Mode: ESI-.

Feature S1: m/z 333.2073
top [above 70% of base peak]: 253.194 [C19H25- (CH4O4 lost)] / 271.204 [C19H27O- (CH2O3 lost)]. high [30-70%]: 59.014 [C2H3O2-] / 127.074 / 135.084 / 137.063 / 147.118 [C11H15-] / 243.171. mid [10-30%]: 69.037 / 93.034 [C6H5O-] / 109.066 [C7H9O-] / 111.084 / 117.041 / 123.079 / 135.122 / 136.047 / 145.098 / 149.097 [C10H13O-] / 151.988 / 181.095 / 187.148 [C14H19-] / 188.122 / 199.147 [C15H19-] / 241.204 / 261.188 [C17H25O2- (C3H4O2 lost)] / 275.199 [C18H27O2- (C2H2O2 lost)] / 289.217 [C19H29O2- (CO2 lost)] / 297.187 [C20H25O2- (2 H2O lost)].
-> Tentative composition C20H29O4-. Elutes at 1.7 min. Energy setting: 30.

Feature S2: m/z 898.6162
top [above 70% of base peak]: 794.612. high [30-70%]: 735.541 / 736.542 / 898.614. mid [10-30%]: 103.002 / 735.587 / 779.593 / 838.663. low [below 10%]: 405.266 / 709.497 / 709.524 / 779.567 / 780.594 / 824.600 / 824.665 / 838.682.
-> Tentative composition C49H89NO11P-. Another ion of the same compound would help confirm this. Elutes at 1.7 min. Energy setting: 30.

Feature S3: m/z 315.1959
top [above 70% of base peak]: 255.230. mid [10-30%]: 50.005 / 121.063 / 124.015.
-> Tentative composition C20H27O3-. Some main peaks are unassigned, so the spectrum may be mixed. Elutes at 1.7 min. Energy setting: 30.

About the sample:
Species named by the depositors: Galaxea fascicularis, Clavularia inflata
Acquired on: ABI Sciex 6600 TripleTOF
This injection: material: whole coral holobiont; time: 72 h; treatment: control (27 °C); method: HILIC, negative mode; chromatography: HILIC; ACQUITY UPLC BEH Amide (100 x 2.1mm,1.7um)
Study: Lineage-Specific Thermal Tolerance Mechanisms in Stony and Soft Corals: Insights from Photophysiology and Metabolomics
